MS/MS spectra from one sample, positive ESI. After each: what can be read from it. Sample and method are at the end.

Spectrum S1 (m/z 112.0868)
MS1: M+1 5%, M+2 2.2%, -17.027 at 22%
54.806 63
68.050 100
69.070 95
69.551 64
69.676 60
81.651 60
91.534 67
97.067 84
Ion formula C5H10N3+; adduct and structure open. Possibly formed in the source. Some main peaks are unassigned, so the spectrum may be mixed. Retention time: 1176 s. Energy setting: 53.

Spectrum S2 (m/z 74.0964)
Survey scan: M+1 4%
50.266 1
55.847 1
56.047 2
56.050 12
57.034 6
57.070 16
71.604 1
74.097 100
Neutral losses: NH3 to 57.070. Ion formula C4H12N+; adduct and structure open. Retention time: 1165 s. Energy setting: 53.

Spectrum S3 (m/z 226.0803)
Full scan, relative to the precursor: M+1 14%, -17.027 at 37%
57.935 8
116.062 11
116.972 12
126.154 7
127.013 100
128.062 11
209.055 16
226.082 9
Neutral losses: NH3 to 209.055. Ion formula C12H15ClNO+; adduct and structure open. The selected precursor is its M+2 isotope peak. Retention time: 1172 s. Energy setting: 53.

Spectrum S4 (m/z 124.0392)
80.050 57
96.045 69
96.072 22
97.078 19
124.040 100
Neutral losses: CO to 96.045, CO2 to 80.050. Tentatively nicotinic acid, O=C(O)c1cccnc1 or a related isomer (C6H5NO2, [M+H]+). Likely class: Pyridines and derivatives. The spectrum may be mixed. Retention time: 1173 s. Energy setting: 53.
Ranked candidates for C6H5NO2 [M+H]+: 0.48 nicotinic acid, O=C(O)c1cccnc1 | 0.20 Isonicotinic acid, O=C(O)c1ccncc1 | 0.32 something else

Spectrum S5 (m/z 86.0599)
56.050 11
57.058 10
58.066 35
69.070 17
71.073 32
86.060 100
Neutral losses: CO to 58.066, CH2O to 56.050. Likely formula C4H7NO ([M+H]+, ion C4H8NO+). The spectrum may be mixed. Retention time: 1169 s. Energy setting: 53.
Ranked candidates for C4H7NO [M+H]+: 0.13 2-Pyrrolidinone, OC1=NCCC1 | 0.04 1-(aziridin-1-yl)ethanone, CC(=O)N1CC1 | 0.83 something else

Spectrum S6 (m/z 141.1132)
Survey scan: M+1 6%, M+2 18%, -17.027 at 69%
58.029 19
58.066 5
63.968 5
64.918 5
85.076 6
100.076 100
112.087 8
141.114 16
Ion formula C6H13N4+; adduct and structure open. Some main peaks are unassigned, so the spectrum may be mixed. Retention time: 1176 s. Energy setting: 53.

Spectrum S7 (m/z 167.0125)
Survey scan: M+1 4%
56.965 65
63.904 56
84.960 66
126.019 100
Reads as inorganic or metal-containing ion. Retention time: 1159 s. Energy setting: 53.

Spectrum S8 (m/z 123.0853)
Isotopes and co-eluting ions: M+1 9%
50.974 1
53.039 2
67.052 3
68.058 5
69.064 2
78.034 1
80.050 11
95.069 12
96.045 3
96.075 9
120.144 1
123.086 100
Neutral losses: HCN to 96.075. No formula scored well. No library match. Retention time: 1175 s. Energy setting: 53.

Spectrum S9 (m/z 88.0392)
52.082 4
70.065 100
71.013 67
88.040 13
Neutral losses: NH3 to 71.013. Ion formula C3H6NO2+; adduct and structure open. The spectrum may be mixed. Retention time: 1172 s. Energy setting: 53.

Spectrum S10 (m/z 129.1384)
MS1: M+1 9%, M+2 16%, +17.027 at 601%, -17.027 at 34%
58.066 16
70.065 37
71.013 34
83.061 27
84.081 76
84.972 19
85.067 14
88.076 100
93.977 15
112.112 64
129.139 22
Neutral losses: NH3 to 112.112, C2H7N to 84.081, C3H9N to 70.065. Likely formula C7H16N2 ([M+H]+, ion C7H17N2+). Retention time: 1176 s. Energy setting: 53.

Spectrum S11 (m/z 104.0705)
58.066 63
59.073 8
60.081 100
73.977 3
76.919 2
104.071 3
Neutral losses: CO2 to 60.081, CH2O2 to 58.066. Likely formula C4H9NO2 ([M+H]+, ion C4H10NO2+). The spectrum may be mixed. Retention time: 1169 s. Energy setting: 53.

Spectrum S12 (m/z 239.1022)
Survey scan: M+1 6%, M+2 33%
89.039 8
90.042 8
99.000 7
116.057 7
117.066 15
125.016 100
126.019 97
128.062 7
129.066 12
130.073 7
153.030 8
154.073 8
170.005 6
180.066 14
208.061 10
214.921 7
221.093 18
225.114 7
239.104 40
Neutral losses: H2O to 221.093, CH5N to 208.061. Ion formula C13H17ClNO+; adduct and structure open. The selected precursor is its M+1 isotope peak. Retention time: 1172 s. Energy setting: 53.

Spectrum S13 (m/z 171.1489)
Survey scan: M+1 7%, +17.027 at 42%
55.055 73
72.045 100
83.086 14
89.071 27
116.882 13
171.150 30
[M+H]+ of C9H18N2O; best candidate, uncertain: 3-Cyclohexyl-1,1-dimethylurea, CN(C)C(=O)NC1CCCCC1. Retention time: 1172 s. Energy setting: 53.
Ranked candidates for C9H18N2O [M+H]+: 0.52 3-Cyclohexyl-1,1-dimethylurea, CN(C)C(=O)NC1CCCCC1 | 0.48 something else

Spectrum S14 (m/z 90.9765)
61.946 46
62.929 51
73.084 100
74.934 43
Reads as inorganic or metal-containing ion. Retention time: 1173 s. Energy setting: 53.

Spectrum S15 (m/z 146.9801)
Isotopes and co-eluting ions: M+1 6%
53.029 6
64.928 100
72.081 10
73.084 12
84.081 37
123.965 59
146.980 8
Reads as inorganic or metal-containing ion. Retention time: 1175 s. Energy setting: 53.

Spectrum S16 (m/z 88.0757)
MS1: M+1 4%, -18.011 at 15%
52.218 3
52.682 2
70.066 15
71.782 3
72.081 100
Neutral losses: H2O to 70.066. Likely formula C4H9NO ([M+H]+, ion C4H10NO+). Retention time: 1172 s. Energy setting: 53.

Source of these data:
Organism: Rattus norvegicus
MS platform: Thermo Q Exactive Orbitrap
Sample: health: chronic social isolation (depression model); treatment: vehicle (saline); material: serum; time: 3 weeks treatment; group: Chronic social isolation; chromatography: HILIC; SeQuant ZIC-HILIC (150 x 2.1mm,5um)
Study: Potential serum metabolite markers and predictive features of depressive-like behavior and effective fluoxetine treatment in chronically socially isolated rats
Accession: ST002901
